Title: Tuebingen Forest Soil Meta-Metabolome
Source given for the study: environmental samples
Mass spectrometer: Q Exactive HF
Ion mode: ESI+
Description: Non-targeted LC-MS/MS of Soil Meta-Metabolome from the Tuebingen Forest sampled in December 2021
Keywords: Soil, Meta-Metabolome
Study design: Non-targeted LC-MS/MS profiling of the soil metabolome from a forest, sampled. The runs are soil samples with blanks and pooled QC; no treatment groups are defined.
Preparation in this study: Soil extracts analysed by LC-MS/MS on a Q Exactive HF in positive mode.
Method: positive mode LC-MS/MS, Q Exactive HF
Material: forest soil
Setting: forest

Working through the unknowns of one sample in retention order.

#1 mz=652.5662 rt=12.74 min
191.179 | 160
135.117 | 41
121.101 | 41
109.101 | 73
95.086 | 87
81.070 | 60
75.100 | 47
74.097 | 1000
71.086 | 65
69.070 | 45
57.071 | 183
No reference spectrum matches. No confident formula. Fragments with one fitting formula: 109.101 C8H13+, 95.086 C7H11+, 81.070 C6H9+.

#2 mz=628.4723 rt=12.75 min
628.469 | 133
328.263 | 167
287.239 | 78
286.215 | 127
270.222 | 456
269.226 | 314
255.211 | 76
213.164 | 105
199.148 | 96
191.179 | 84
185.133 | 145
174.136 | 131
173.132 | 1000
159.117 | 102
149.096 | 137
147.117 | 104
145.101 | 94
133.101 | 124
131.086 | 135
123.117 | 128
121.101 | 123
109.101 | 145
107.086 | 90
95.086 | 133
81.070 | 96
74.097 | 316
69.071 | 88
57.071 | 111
Ion formula probably C42H62NO3+. This ion alone may not settle the call.
Fragment ions: 628.469: precursor; 328.263: C22H34NO+; 270.222: C19H28N+; 269.226: C20H29+; 255.211: C19H27+; 213.164: C16H21+; 199.148: C15H19+; 191.179: C14H23+; 149.096: C10H13O+; 109.101: C8H13+; 107.086: C8H11+; 95.086: C7H11+; 81.070: C6H9+; 74.097: C4H12N+; 69.071: C5H9+; 57.071: C4H9+

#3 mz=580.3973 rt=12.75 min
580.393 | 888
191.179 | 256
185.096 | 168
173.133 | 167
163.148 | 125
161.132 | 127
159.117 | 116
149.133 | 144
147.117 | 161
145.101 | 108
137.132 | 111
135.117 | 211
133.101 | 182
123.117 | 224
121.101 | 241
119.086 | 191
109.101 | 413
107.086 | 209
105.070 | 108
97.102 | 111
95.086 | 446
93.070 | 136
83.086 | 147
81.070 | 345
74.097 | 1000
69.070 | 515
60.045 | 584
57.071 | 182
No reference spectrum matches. No confident formula. Fragments with one fitting formula: 163.148 C12H19+, 137.132 C10H17+, 119.086 C9H11+, 109.101 C8H13+, 107.086 C8H11+, 105.070 C8H9+, 97.102 C7H13+, 95.086 C7H11+, 93.070 C7H9+, 83.086 C6H11+, 81.070 C6H9+, 74.097 C4H12N+.

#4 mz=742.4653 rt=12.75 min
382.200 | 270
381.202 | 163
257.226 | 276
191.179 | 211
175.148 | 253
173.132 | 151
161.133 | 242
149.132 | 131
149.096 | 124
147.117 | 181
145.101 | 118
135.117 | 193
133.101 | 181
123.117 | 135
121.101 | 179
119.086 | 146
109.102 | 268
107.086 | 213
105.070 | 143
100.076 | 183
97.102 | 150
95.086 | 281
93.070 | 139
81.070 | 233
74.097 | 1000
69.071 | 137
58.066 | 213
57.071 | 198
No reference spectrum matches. No confident formula. Fragments with one fitting formula: 149.096 C10H13O+, 119.086 C9H11+, 109.102 C8H13+, 107.086 C8H11+, 105.070 C8H9+, 100.076 C5H10NO+, 97.102 C7H13+, 95.086 C7H11+, 93.070 C7H9+, 81.070 C6H9+.

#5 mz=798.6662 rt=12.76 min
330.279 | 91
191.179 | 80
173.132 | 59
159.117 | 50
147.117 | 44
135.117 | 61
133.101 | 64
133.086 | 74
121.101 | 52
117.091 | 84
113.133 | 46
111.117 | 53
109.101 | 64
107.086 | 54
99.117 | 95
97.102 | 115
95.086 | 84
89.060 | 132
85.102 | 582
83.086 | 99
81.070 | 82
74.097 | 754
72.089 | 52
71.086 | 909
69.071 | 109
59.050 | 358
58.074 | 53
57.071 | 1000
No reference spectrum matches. No confident formula. Fragments with one fitting formula: 117.091 C6H13O2+, 111.117 C8H15+, 109.101 C8H13+, 107.086 C8H11+, 99.117 C7H15+, 97.102 C7H13+, 95.086 C7H11+, 89.060 C4H9O2+, 85.102 C6H13+, 83.086 C6H11+, 81.070 C6H9+.

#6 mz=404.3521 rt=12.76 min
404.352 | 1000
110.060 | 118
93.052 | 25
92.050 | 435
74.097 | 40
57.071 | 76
[M+H]+ of C26H45NO2; a weak lead is pyridin-3-ylmethyl icosanoate, CCCCCCCCCCCCCCCCCCCC(=O)OCc1cccnc1 or something close to it. Likely class: Pyridines and derivatives.
Fragment ions: 404.352: precursor; 110.060: C6H8NO+; 92.050: C6H6N+; 74.097: C4H12N+; 57.071: C4H9+
Ranked candidates for C26H45NO2 [M+H]+: pyridin-3-ylmethyl icosanoate, CCCCCCCCCCCCCCCCCCCC(=O)OCc1cccnc1 0.28; not listed 0.72

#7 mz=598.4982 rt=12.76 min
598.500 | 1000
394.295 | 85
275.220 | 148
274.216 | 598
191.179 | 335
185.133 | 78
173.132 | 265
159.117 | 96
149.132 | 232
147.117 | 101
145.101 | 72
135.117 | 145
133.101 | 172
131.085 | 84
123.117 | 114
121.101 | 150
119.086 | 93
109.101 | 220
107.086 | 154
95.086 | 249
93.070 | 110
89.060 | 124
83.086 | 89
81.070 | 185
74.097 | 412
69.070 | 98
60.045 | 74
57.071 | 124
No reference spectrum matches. No confident formula. Fragments with one fitting formula: 119.086 C9H11+, 109.101 C8H13+, 107.086 C8H11+, 95.086 C7H11+, 93.070 C7H9+, 89.060 C4H9O2+, 83.086 C6H11+, 81.070 C6H9+. Commonly read as 89.060 (polyethylene glycol unit), though other structures fit.

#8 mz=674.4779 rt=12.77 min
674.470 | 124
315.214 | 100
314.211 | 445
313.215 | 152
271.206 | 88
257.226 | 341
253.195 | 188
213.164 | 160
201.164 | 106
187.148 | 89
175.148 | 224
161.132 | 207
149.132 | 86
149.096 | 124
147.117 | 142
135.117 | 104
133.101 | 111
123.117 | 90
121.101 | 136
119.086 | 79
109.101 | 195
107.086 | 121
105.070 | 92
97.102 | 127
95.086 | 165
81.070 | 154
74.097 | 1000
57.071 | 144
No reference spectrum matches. No confident formula. Fragments with one fitting formula: 149.096 C10H13O+, 119.086 C9H11+, 109.101 C8H13+, 107.086 C8H11+, 105.070 C8H9+, 97.102 C7H13+, 95.086 C7H11+, 81.070 C6H9+.

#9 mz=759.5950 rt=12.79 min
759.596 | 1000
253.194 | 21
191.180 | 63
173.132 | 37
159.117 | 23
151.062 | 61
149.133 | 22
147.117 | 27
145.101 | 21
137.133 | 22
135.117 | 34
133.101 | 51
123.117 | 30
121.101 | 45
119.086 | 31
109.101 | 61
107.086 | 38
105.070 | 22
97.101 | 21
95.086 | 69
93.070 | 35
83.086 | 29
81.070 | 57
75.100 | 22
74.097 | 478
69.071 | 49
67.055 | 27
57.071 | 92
Ion formula probably C41H84NaO10+. This ion alone may not settle the call.

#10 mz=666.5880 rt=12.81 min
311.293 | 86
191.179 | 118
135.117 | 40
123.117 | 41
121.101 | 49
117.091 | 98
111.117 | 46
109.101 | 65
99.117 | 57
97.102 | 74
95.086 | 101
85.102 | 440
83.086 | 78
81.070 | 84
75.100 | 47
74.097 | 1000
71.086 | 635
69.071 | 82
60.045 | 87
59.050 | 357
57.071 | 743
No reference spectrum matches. No confident formula. Fragments with one fitting formula: 117.091 C6H13O2+, 109.101 C8H13+, 99.117 C7H15+, 97.102 C7H13+, 95.086 C7H11+, 85.102 C6H13+, 83.086 C6H11+, 81.070 C6H9+.

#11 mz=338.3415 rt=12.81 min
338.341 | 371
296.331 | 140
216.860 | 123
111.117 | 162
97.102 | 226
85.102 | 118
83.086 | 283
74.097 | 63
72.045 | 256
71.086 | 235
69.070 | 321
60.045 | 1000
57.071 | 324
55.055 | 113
Ion C22H44NO+, likely [M+H]+ of C22H43NO; structure open.
Fragment ions: 338.341: precursor; 296.331: C20H42N+ (loss of C2H2O); 111.117: C8H15+; 97.102: C7H13+; 85.102: C6H13+; 83.086: C6H11+; 74.097: C4H12N+; 72.045: C3H6NO+; 71.086: C5H11+; 69.070: C5H9+; 60.045: C2H6NO+; 57.071: C4H9+; 55.055: C4H7+
Ranked candidates for C22H43NO [M+H]+: N-[(E,7R,11R)-3,7,11,15-tetramethylhexadec-2-enyl]acetamide, CC(=O)NCC=C(C)CCCC(C)CCCC(C)CCCC(C)C 0.28; CCCCCCCCC=CCCCCCCCCCCNC(C)=O (in silico) 0.08; not listed 0.64

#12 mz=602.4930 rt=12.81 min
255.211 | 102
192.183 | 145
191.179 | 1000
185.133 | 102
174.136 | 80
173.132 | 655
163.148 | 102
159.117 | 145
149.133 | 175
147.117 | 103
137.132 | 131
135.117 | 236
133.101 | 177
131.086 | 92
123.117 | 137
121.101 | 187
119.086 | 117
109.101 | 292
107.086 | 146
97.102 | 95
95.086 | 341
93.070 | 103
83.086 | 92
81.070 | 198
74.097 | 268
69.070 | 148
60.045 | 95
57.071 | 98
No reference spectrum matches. Formula candidates: C41H64NO2+ 0.70. Assuming C41H64NO2+: peaks explained: 255.211 C19H27+, 191.179 C14H23+, 163.148 C12H19+, 137.132 C10H17+, 119.086 C9H11+, 109.101 C8H13+, 107.086 C8H11+, 97.102 C7H13+, 95.086 C7H11+, 93.070 C7H9+, 83.086 C6H11+, 81.070 C6H9+, 69.070 C5H9+, 57.071 C4H9+.

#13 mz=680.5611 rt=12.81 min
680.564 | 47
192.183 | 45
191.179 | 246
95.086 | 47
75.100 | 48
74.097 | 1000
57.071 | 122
Ion formula probably C42H75NNaO4+. This ion alone may not settle the call.
Fragment ions: 680.564: precursor; 191.179: C14H23+; 95.086: C7H11+; 74.097: C4H12N+; 57.071: C4H9+

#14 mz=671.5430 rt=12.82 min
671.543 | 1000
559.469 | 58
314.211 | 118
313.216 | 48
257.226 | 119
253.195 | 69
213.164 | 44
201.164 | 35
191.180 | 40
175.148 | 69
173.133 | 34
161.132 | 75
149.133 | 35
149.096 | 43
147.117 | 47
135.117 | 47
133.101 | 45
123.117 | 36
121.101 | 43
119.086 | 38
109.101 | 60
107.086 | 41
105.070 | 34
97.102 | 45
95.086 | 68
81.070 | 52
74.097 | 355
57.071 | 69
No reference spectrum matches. No confident formula. Fragments with one fitting formula: 149.096 C10H13O+, 119.086 C9H11+, 109.101 C8H13+, 107.086 C8H11+, 105.070 C8H9+, 97.102 C7H13+, 95.086 C7H11+, 81.070 C6H9+.

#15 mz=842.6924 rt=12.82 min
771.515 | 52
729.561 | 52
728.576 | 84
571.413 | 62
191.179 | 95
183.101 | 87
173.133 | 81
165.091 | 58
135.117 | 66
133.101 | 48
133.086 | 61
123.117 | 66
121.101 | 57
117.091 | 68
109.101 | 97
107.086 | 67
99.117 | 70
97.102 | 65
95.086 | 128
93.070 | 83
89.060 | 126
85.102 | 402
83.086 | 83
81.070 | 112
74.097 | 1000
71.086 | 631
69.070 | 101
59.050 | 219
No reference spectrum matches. No confident formula. Fragments with one fitting formula: 165.091 C10H13O2+, 117.091 C6H13O2+, 109.101 C8H13+, 107.086 C8H11+, 99.117 C7H15+, 97.102 C7H13+, 95.086 C7H11+, 93.070 C7H9+, 89.060 C4H9O2+, 85.102 C6H13+, 83.086 C6H11+, 81.070 C6H9+.

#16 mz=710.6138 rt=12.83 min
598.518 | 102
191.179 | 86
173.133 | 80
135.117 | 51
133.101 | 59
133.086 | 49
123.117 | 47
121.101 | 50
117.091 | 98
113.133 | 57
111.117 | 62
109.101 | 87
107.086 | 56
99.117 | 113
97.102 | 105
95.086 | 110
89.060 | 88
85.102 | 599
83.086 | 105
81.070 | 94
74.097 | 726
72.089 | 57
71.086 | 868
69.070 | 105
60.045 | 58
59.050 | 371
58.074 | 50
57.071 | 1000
Ion formula probably C39H84NO9+.
Fragment ions: 191.179: C14H23+; 117.091: C6H13O2+; 113.133: C8H17+; 111.117: C8H15+; 109.101: C8H13+; 107.086: C8H11+; 99.117: C7H15+; 97.102: C7H13+; 95.086: C7H11+; 85.102: C6H13+; 83.086: C6H11+; 81.070: C6H9+; 71.086: C5H11+; 69.070: C5H9+; 59.050: C3H7O+; 57.071: C4H9+

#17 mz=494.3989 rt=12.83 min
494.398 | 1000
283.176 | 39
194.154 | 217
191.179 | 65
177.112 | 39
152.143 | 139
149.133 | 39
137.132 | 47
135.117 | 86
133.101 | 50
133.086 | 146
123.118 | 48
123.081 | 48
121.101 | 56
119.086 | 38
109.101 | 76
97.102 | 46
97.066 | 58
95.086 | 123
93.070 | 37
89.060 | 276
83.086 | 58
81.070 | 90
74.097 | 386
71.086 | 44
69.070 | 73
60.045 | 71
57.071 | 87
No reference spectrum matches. No confident formula. Fragments with one fitting formula: 152.143 C10H18N+, 137.132 C10H17+, 123.081 C8H11O+, 119.086 C9H11+, 109.101 C8H13+, 97.102 C7H13+, 95.086 C7H11+, 93.070 C7H9+, 89.060 C4H9O2+, 83.086 C6H11+, 69.070 C5H9+. Commonly read as 89.060 (polyethylene glycol unit), though other structures fit.

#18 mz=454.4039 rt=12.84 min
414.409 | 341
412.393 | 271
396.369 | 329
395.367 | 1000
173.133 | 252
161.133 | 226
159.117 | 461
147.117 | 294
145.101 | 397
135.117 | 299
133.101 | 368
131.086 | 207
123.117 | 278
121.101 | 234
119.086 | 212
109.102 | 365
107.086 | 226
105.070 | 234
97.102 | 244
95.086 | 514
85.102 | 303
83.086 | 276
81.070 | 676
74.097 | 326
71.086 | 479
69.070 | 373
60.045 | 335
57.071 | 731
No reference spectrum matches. No confident formula. Mass differences fit C2H2O to 412.393. Fragments with one fitting formula: 119.086 C9H11+, 109.102 C8H13+, 107.086 C8H11+, 105.070 C8H9+, 97.102 C7H13+, 95.086 C7H11+, 85.102 C6H13+, 83.086 C6H11+, 74.097 C4H12N+.

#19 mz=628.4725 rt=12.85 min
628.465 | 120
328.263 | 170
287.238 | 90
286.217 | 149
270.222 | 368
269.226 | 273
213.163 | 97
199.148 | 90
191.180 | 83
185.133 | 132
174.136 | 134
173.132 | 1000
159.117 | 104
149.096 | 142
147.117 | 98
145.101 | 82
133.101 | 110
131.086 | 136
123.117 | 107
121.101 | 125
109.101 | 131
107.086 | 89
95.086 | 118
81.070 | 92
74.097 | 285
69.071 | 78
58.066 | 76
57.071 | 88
Ion formula probably C42H62NO3+. This ion alone may not settle the call.
Fragment ions: 328.263: C22H34NO+; 287.238: C20H31O+; 286.217: C19H28NO+; 270.222: C19H28N+; 269.226: C20H29+; 213.163: C16H21+; 199.148: C15H19+; 191.180: C14H23+; 149.096: C10H13O+; 109.101: C8H13+; 107.086: C8H11+; 95.086: C7H11+; 81.070: C6H9+; 74.097: C4H12N+; 69.071: C5H9+; 58.066: C3H8N+; 57.071: C4H9+
